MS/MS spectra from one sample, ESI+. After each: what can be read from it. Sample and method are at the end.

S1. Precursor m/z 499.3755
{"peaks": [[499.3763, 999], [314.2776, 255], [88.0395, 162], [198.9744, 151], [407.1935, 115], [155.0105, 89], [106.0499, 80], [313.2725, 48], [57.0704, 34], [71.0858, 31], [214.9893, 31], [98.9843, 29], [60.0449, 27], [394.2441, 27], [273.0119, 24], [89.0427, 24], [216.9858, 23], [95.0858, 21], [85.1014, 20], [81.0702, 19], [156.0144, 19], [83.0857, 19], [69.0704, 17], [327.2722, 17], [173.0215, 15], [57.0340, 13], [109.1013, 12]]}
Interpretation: Best ion formula, uncertain: C30H52NaO4+. This ion alone may not settle the call. Elutes at 6.1 min.

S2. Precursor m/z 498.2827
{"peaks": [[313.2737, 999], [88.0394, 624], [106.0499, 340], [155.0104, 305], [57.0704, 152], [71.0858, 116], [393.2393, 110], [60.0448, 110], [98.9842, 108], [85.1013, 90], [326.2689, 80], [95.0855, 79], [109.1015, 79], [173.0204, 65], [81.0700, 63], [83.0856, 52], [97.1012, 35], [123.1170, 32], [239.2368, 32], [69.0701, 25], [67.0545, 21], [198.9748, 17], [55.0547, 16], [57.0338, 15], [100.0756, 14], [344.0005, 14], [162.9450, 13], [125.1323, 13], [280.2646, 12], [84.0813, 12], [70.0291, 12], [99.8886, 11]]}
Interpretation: A weak lead: LPS 16:0, C22H44NO9P, [M+H]+. Estimated probability 0.61. Elutes at 6.1 min.
Fragment ions: m/z 57.0704 C4H9+; m/z 60.0448 C2H6NO+; m/z 71.0858 C5H11+; m/z 81.0700 C6H9+; m/z 83.0856 C6H11+; m/z 85.1013 C6H13+; m/z 88.0394 C3H6NO2+; m/z 95.0855 C7H11+; m/z 98.9842 H4O4P+; m/z 106.0499 C3H8NO3+; m/z 109.1015 C8H13+; m/z 155.0104 C3H8O5P+; m/z 173.0204 C3H10O6P+; m/z 313.2737 C19H37O3+; m/z 326.2689 C19H36NO3+; m/z 393.2393 C19H38O6P+

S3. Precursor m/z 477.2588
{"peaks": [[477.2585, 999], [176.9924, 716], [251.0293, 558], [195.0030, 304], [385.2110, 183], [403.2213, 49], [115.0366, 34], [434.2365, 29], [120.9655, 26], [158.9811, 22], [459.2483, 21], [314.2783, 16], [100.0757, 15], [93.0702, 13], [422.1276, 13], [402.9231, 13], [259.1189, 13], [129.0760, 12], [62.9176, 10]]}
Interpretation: A weak lead: LPG O-15:1, C21H43O8P, [M+Na]+. Estimated probability 0.59. Elutes at 6.1 min.
Fragment ions: m/z 115.0366 C3H8NaO3+; m/z 176.9924 C3H7NaO5P+; m/z 195.0030 C3H9NaO6P+; m/z 251.0293 C6H13NaO7P+; m/z 385.2110 C18H35NaO5P+ (C3H8O3 lost); m/z 403.2213 C18H37NaO6P+ (C3H6O2 lost); m/z 477.2585 precursor

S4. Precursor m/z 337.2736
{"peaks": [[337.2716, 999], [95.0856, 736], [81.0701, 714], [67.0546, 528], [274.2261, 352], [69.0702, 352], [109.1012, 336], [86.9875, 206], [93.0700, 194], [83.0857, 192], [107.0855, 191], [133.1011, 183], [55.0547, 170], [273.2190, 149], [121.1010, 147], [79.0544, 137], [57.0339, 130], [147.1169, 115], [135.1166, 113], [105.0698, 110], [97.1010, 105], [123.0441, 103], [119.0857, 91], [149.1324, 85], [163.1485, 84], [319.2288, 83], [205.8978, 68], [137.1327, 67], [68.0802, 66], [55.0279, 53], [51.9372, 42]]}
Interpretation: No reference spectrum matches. Ranked ion formulas (unconfirmed): C21H37O3+, score 0.81. Under C21H37O3+: fragment formulas: 163.1485 C12H19+, 149.1324 C11H17+, 147.1169 C11H15+, 137.1327 C10H17+, 133.1011 C10H13+, 123.0441 C7H7O2+, 119.0857 C9H11+, 109.1012 C8H13+, 107.0855 C8H11+, 105.0698 C8H9+, 97.1010 C7H13+, 95.0856 C7H11+, 93.0700 C7H9+, 83.0857 C6H11+, 81.0701 C6H9+, 79.0544 C6H7+, 69.0702 C5H9+, 67.0546 C5H7+, 57.0339 C3H5O+, 55.0547 C4H7+. Elutes at 6.1 min.

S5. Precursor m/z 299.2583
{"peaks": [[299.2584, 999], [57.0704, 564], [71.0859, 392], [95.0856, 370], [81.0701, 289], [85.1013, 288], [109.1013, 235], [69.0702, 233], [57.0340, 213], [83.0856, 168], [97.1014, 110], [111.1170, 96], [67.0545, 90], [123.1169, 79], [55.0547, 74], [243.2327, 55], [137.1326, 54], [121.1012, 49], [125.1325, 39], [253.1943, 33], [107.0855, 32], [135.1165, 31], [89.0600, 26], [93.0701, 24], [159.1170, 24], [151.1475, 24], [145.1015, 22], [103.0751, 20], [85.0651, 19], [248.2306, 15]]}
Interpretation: Likely the lipid MG 15:0 (C18H36O4, [M+H-H2O]+). Estimated probability 0.81. Elutes at 6.1 min.
Fragment ions: m/z 55.0547 C4H7+; m/z 57.0340 C3H5O+; m/z 57.0704 C4H9+; m/z 67.0545 C5H7+; m/z 69.0702 C5H9+; m/z 71.0859 C5H11+; m/z 81.0701 C6H9+; m/z 83.0856 C6H11+; m/z 85.1013 C6H13+; m/z 93.0701 C7H9+; m/z 95.0856 C7H11+; m/z 97.1014 C7H13+; m/z 107.0855 C8H11+; m/z 109.1013 C8H13+; m/z 111.1170 C8H15+; m/z 123.1169 C9H15+; m/z 125.1325 C9H17+; m/z 137.1326 C10H17+; m/z 151.1475 C11H19+; m/z 159.1170 C12H15+; m/z 243.2327 C15H31O2+ (C3H4O lost); m/z 299.2584 precursor

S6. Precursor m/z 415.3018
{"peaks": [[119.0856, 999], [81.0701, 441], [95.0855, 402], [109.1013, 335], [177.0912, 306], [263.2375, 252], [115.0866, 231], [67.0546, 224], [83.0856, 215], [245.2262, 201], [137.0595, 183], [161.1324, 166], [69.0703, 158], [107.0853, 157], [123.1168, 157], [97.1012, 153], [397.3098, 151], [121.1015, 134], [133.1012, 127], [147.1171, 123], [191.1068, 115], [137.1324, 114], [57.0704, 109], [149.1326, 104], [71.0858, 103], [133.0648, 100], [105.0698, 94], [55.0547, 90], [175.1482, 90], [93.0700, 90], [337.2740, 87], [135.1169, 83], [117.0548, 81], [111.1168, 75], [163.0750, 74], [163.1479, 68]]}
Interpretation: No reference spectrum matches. No formula scored well. Small ions: 163.1479 C12H19+, 161.1324 C12H17+, 149.1326 C11H17+, 147.1171 C11H15+, 137.1324 C10H17+, 133.1012 C10H13+, 123.1168 C9H15+, 119.0856 C9H11+, 117.0548 C5H9O3+, 115.0866 C5H11N2O+, 111.1168 C8H15+, 109.1013 C8H13+, 107.0853 C8H11+, 105.0698 C8H9+, 97.1012 C7H13+, 95.0855 C7H11+, 93.0700 C7H9+, 83.0856 C6H11+, 81.0701 C6H9+, 71.0858 C5H11+, 69.0703 C5H9+, 67.0546 C5H7+. Elutes at 6.1 min.

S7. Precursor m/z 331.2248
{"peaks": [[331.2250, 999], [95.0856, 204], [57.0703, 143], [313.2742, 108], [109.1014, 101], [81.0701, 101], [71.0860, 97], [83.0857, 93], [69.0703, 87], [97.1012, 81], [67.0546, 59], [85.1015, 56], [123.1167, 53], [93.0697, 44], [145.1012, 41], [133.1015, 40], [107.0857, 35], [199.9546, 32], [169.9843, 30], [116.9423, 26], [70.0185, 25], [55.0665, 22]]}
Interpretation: Best ion formula, uncertain: C19H32NaO3+. Estimated probability 0.64. Elutes at 6.2 min.
Fragment ions: m/z 57.0703 C4H9+; m/z 67.0546 C5H7+; m/z 69.0703 C5H9+; m/z 71.0860 C5H11+; m/z 81.0701 C6H9+; m/z 83.0857 C6H11+; m/z 85.1015 C6H13+; m/z 93.0697 C7H9+; m/z 95.0856 C7H11+; m/z 97.1012 C7H13+; m/z 107.0857 C8H11+; m/z 109.1014 C8H13+; m/z 123.1167 C9H15+; m/z 133.1015 C10H13+; m/z 145.1012 C11H13+; m/z 331.2250 precursor

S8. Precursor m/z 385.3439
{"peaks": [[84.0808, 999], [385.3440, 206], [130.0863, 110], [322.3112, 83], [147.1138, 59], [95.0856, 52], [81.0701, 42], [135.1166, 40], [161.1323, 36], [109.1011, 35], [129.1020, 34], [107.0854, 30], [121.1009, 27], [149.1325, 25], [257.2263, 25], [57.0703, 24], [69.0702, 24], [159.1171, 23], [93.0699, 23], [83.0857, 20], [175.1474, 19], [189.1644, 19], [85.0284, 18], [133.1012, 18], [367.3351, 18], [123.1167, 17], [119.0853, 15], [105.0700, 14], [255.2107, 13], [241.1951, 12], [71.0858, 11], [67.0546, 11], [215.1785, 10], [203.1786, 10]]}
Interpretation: Likely formula C22H44N2O3 ([M+H]+, ion C22H45N2O3+). Estimated probability 0.95. Elutes at 6.2 min.
Fragment ions: m/z 81.0701 C6H9+; m/z 84.0808 C5H10N+; m/z 95.0856 C7H11+; m/z 130.0863 C6H12NO2+; m/z 322.3112 C21H40NO+ (CH5NO2 lost); m/z 385.3440 precursor
Structure candidates for C22H44N2O3 [M+H]+, most likely first: 2-amino-6-(hexadecanoylamino)hexanoic acid, CCCCCCCCCCCCCCCC(=O)NCCCCC(N)C(=O)O (18%); Lys-C16:0, CCCCCCCCCCCCCCCC(=O)NC(CCCCN)C(=O)O (12%); not listed (70%)

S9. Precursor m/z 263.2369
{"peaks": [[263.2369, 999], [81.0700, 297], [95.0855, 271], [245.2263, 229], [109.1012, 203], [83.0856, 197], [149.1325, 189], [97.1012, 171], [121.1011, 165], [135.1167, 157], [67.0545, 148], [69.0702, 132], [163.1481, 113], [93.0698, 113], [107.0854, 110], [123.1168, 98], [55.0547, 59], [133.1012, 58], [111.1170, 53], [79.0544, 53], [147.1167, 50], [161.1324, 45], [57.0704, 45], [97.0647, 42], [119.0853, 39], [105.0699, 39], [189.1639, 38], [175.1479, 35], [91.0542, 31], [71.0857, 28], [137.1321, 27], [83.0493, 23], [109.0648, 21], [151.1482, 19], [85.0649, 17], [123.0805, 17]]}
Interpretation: Ion formula C18H31O+; adduct and structure open. Likely class: Fatty Acyls. Estimated probability 1.00. Elutes at 6.2 min.
Fragment ions: m/z 55.0547 C4H7+; m/z 57.0704 C4H9+; m/z 67.0545 C5H7+; m/z 69.0702 C5H9+; m/z 71.0857 C5H11+; m/z 79.0544 C6H7+; m/z 81.0700 C6H9+; m/z 83.0493 C5H7O+; m/z 83.0856 C6H11+; m/z 85.0649 C5H9O+; m/z 91.0542 C7H7+; m/z 93.0698 C7H9+; m/z 95.0855 C7H11+; m/z 97.0647 C6H9O+; m/z 97.1012 C7H13+; m/z 105.0699 C8H9+; m/z 107.0854 C8H11+; m/z 109.0648 C7H9O+; m/z 109.1012 C8H13+; m/z 111.1170 C8H15+; m/z 119.0853 C9H11+; m/z 123.0805 C8H11O+; m/z 123.1168 C9H15+; m/z 133.1012 C10H13+; m/z 137.1321 C10H17+; m/z 147.1167 C11H15+; m/z 149.1325 C11H17+; m/z 151.1482 C11H19+; m/z 161.1324 C12H17+; m/z 163.1481 C12H19+; m/z 175.1479 C13H19+ (C5H12O lost); m/z 189.1639 C14H21+ (C4H10O lost); m/z 245.2263 C18H29+ (H2O lost); m/z 263.2369 precursor

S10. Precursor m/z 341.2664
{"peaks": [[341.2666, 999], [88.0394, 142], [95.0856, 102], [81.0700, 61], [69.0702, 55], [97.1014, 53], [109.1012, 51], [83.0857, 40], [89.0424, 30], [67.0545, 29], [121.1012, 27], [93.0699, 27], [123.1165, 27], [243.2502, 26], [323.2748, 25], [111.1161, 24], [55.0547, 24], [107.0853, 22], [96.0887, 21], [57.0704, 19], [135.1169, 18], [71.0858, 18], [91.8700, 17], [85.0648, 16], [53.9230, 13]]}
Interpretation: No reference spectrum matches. No formula scored well. Small ions: 123.1165 C9H15+, 109.1012 C8H13+, 107.0853 C8H11+, 97.1014 C7H13+, 95.0856 C7H11+, 93.0699 C7H9+, 88.0394 C3H6NO2+, 85.0648 C5H9O+, 83.0857 C6H11+, 81.0700 C6H9+, 71.0858 C5H11+, 69.0702 C5H9+, 67.0545 C5H7+, 55.0547 C4H7+. Elutes at 6.3 min.

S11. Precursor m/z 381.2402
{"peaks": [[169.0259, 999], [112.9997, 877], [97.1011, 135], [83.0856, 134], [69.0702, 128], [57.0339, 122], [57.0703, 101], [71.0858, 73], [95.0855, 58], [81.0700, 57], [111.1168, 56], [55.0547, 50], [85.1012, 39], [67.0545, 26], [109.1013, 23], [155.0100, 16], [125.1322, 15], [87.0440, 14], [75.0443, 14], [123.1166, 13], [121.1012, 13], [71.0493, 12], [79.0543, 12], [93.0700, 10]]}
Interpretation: Best ion formula, uncertain: C23H34NaO3+. This ion alone may not settle the call. Estimated probability 0.82. Elutes at 6.3 min.
Fragment ions: m/z 55.0547 C4H7+; m/z 57.0339 C3H5O+; m/z 57.0703 C4H9+; m/z 69.0702 C5H9+; m/z 71.0858 C5H11+; m/z 81.0700 C6H9+; m/z 83.0856 C6H11+; m/z 95.0855 C7H11+; m/z 97.1011 C7H13+; m/z 111.1168 C8H15+; m/z 169.0259 C9H6NaO2+

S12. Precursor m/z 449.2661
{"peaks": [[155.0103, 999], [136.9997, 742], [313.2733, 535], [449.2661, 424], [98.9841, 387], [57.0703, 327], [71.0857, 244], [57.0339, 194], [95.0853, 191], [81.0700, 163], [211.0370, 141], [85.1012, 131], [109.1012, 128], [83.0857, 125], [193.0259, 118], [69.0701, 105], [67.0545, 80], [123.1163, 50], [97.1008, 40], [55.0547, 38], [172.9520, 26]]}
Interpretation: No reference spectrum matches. Ranked ion formulas (unconfirmed): C22H42O7P+, score 0.47. Small ions: 109.1012 C8H13+, 95.0853 C7H11+, 85.1012 C6H13+, 83.0857 C6H11+, 81.0700 C6H9+, 71.0857 C5H11+, 69.0701 C5H9+, 67.0545 C5H7+, 57.0703 C4H9+, 57.0339 C3H5O+. Elutes at 6.3 min.

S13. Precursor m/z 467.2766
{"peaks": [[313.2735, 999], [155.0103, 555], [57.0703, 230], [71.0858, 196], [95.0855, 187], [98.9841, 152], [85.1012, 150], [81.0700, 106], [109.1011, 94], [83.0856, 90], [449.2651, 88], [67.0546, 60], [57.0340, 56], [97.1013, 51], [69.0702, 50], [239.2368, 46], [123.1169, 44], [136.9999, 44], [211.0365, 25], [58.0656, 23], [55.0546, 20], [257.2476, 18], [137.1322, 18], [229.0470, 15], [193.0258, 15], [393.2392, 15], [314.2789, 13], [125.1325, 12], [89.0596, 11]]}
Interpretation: Best ion formula, uncertain: C22H44O8P+. Estimated probability 0.68. Elutes at 6.3 min.
Fragment ions: m/z 57.0340 C3H5O+; m/z 57.0703 C4H9+; m/z 67.0546 C5H7+; m/z 69.0702 C5H9+; m/z 71.0858 C5H11+; m/z 81.0700 C6H9+; m/z 83.0856 C6H11+; m/z 85.1012 C6H13+; m/z 95.0855 C7H11+; m/z 97.1013 C7H13+; m/z 98.9841 H4O4P+; m/z 109.1011 C8H13+; m/z 123.1169 C9H15+; m/z 136.9999 C3H6O4P+; m/z 155.0103 C3H8O5P+; m/z 239.2368 C16H31O+; m/z 313.2735 C19H37O3+; m/z 449.2651 C22H42O7P+ (H2O lost)

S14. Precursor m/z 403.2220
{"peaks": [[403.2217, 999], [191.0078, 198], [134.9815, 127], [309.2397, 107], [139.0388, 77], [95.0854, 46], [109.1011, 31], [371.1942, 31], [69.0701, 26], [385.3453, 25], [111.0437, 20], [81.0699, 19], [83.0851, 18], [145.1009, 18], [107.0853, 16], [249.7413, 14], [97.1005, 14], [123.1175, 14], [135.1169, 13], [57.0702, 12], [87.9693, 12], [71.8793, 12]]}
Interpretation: Best ion formula, uncertain: C18H37NaO6P+. A better scan would help confirm this. Estimated probability 0.72. Elutes at 6.3 min.
Fragment ions: m/z 57.0702 C4H9+; m/z 69.0701 C5H9+; m/z 81.0699 C6H9+; m/z 83.0851 C6H11+; m/z 95.0854 C7H11+; m/z 97.1005 C7H13+; m/z 107.0853 C8H11+; m/z 109.1011 C8H13+; m/z 111.0437 C6H7O2+; m/z 123.1175 C9H15+; m/z 134.9815 CH5NaO4P+; m/z 139.0388 C7H7O3+; m/z 145.1009 C11H13+; m/z 191.0078 C4H9NaO5P+; m/z 309.2397 C17H34NaO3+ (CH3O3P lost); m/z 403.2217 precursor
Structure candidates for C18H37O6P [M+Na]+, most likely first: 12-phosphonooxyoctadecanoate, CCCCCCC(CCCCCCCCCCC(=O)O)OP(=O)(O)O (8%); 1-O-pentadecylglycerone 3-phosphate, CCCCCCCCCCCCCCCOCC(=O)COP(=O)(O)O (7%); 9-phosphonooxyoctadecanoic acid, CCCCCCCCCC(CCCCCCCC(=O)O)OP(=O)(O)O (3%); 10-phosphonooxyoctadecanoic acid, CCCCCCCCC(CCCCCCCCC(=O)O)OP(=O)(O)O (3%); (2-tetradecyl-1,3-dioxan-5-yl) dihydrogen phosphate, CCCCCCCCCCCCCCC1OCC(OP(=O)(O)O)CO1 (3%); not listed (76%)

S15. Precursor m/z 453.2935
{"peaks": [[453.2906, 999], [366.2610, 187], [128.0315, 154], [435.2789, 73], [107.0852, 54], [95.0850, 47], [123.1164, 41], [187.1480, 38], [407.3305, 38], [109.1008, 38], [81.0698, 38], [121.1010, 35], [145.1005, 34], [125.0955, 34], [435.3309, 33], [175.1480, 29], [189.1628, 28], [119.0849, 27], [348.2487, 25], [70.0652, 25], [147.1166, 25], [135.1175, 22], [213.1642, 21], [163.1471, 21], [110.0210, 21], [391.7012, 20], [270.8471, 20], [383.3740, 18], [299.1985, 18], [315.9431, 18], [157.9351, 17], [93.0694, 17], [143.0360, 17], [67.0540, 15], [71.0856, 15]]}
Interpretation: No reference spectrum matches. No formula scored well. Small ions: 147.1166 C11H15+, 123.1164 C9H15+, 109.1008 C8H13+, 107.0852 C8H11+, 93.0694 C7H9+, 81.0698 C6H9+, 71.0856 C5H11+, 70.0652 C4H8N+, 67.0540 C5H7+. Elutes at 6.4 min.

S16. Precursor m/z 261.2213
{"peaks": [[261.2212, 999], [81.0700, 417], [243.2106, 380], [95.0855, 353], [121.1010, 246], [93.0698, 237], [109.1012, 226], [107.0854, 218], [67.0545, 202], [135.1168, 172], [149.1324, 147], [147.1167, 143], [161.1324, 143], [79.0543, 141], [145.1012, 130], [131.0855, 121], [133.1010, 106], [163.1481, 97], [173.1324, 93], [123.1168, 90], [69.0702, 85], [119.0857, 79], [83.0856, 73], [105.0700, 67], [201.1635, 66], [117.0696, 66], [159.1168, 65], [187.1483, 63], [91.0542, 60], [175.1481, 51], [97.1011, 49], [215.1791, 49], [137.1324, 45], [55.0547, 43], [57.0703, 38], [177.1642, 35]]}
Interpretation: A weak lead: FA 18:3, C18H30O2, [M+H-H2O]+. Estimated probability 0.53. Elutes at 6.4 min.
Fragment ions: m/z 55.0547 C4H7+; m/z 57.0703 C4H9+; m/z 67.0545 C5H7+; m/z 69.0702 C5H9+; m/z 79.0543 C6H7+; m/z 81.0700 C6H9+; m/z 83.0856 C6H11+; m/z 91.0542 C7H7+; m/z 93.0698 C7H9+; m/z 95.0855 C7H11+; m/z 97.1011 C7H13+; m/z 105.0700 C8H9+; m/z 107.0854 C8H11+; m/z 109.1012 C8H13+; m/z 117.0696 C9H9+; m/z 119.0857 C9H11+; m/z 123.1168 C9H15+; m/z 131.0855 C10H11+; m/z 133.1010 C10H13+; m/z 137.1324 C10H17+; m/z 145.1012 C11H13+; m/z 147.1167 C11H15+; m/z 149.1324 C11H17+; m/z 159.1168 C12H15+; m/z 161.1324 C12H17+; m/z 163.1481 C12H19+ (C6H10O lost); m/z 173.1324 C13H17+ (C5H12O lost); m/z 175.1481 C13H19+ (C5H10O lost); m/z 177.1642 C13H21+ (C5H8O lost); m/z 187.1483 C14H19+ (C4H10O lost); m/z 201.1635 C15H21+ (C3H8O lost); m/z 215.1791 C16H23+ (C2H6O lost); m/z 243.2106 C18H27+ (H2O lost); m/z 261.2212 precursor

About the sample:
Source given for the study: environmental samples
Acquired on: Q Exactive
Preparation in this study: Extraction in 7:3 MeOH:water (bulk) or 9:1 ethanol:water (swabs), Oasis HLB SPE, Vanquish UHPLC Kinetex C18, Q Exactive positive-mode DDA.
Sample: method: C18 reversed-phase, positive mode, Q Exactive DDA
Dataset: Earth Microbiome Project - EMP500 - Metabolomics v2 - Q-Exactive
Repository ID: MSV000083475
